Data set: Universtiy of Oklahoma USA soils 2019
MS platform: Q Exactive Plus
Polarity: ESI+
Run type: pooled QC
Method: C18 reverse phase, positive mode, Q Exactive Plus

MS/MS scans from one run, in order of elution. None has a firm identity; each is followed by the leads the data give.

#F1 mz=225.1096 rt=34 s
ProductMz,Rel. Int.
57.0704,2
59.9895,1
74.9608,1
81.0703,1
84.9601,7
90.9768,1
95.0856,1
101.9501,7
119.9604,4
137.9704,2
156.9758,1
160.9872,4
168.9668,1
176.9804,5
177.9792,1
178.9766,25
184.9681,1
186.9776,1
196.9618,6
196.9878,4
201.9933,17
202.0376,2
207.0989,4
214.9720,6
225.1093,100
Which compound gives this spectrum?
Tentative composition C10H18NaO4+. This spectrum alone may not be enough to confirm it.

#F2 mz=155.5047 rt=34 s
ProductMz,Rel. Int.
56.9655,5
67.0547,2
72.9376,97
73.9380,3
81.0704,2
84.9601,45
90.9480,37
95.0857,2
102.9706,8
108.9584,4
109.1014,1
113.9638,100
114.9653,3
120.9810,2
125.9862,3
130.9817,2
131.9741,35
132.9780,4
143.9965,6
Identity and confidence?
Reads as inorganic or metal-containing ion.

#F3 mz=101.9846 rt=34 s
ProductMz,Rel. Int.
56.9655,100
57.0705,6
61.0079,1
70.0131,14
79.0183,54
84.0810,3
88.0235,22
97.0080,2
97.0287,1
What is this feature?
Unassigned.

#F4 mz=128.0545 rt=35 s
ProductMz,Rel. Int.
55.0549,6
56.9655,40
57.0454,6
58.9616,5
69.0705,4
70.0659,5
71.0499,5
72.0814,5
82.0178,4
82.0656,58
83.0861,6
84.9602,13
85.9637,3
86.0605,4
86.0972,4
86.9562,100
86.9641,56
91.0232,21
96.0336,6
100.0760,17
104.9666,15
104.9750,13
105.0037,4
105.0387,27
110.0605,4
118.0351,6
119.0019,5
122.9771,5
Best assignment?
By mass alone: 82.0656 C5H8N+, 55.0549 C4H7+.

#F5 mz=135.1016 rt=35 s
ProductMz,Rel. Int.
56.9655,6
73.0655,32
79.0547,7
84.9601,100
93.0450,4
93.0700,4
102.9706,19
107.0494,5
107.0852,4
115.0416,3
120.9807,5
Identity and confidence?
Composition C6H15O3+; not identified further. Much of the strong signal is not assigned to this ion.

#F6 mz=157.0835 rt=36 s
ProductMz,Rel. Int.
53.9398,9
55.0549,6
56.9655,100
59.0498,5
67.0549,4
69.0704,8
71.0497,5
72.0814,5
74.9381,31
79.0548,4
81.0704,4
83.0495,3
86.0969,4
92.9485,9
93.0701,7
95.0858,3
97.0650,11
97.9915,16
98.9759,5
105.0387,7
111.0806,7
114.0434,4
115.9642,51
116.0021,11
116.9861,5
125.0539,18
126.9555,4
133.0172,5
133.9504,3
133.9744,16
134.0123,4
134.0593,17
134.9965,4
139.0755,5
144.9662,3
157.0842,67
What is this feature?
Composition C6H14NaO3+; not identified further. Another ion of the same compound would help confirm this. Much of the strong signal is not assigned to this ion.

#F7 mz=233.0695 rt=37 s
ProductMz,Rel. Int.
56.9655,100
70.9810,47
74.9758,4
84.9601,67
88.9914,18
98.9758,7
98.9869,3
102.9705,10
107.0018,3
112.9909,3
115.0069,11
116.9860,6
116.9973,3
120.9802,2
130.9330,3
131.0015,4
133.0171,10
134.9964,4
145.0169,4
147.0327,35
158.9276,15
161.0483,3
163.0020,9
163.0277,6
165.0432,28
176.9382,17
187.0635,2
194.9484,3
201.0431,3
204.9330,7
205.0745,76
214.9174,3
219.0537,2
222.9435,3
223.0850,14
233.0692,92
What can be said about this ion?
Reads as calcium adduct ion (CaC8H17O5+).

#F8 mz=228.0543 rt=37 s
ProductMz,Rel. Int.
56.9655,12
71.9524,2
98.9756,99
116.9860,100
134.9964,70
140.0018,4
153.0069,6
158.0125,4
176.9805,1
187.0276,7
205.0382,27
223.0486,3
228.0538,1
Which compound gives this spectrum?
Reads as calcium adduct ion (CaC8H14NO4+).

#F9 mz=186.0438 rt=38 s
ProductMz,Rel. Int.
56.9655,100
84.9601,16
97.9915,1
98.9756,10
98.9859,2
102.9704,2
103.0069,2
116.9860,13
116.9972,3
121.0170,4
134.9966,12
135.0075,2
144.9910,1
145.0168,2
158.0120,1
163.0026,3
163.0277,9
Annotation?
Reads as calcium adduct ion (CaC6H12NO3+).

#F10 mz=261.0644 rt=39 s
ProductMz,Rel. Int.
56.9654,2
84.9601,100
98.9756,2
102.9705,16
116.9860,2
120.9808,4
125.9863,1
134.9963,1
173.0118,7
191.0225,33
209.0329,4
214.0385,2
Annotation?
Reads as calcium adduct ion (CaC9H17O6+).

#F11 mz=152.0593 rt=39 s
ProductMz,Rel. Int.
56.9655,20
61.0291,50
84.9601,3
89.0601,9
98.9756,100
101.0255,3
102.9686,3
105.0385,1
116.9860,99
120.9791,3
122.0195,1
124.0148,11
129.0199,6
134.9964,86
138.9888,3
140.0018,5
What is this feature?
By mass alone: 89.0601 C4H9O2+.

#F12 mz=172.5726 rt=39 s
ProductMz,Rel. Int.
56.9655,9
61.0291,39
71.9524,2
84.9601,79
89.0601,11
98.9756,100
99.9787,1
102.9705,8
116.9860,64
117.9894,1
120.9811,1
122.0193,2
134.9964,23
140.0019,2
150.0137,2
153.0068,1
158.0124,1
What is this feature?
Reads as inorganic or metal-containing ion. This scan alone may not settle the call.

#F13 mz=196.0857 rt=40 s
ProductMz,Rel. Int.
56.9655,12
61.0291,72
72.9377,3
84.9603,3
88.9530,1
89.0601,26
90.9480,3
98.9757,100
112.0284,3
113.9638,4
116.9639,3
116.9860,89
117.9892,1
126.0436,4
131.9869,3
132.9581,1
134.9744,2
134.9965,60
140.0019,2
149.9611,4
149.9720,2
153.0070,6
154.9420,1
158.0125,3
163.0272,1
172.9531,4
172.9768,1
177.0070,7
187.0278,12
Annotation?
Reads as calcium adduct ion (CaC5H18NO4+).

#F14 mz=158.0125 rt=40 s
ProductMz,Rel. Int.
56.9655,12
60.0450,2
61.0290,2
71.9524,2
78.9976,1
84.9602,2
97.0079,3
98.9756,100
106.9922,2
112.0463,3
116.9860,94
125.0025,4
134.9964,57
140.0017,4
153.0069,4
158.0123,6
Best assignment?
Reads as calcium adduct ion (CaC4H8NO3+).

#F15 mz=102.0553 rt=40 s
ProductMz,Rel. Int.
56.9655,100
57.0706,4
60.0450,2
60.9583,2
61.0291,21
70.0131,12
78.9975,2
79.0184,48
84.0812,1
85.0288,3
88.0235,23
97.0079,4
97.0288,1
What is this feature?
Tentative composition C4H8NO2+. Much of the strong signal is not assigned to this ion.

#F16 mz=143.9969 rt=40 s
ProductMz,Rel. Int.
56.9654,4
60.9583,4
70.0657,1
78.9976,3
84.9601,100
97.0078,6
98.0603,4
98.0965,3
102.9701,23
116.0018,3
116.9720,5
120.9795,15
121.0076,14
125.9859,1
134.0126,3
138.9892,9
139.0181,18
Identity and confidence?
Reads as calcium adduct ion (CaC4H5N2Na+).
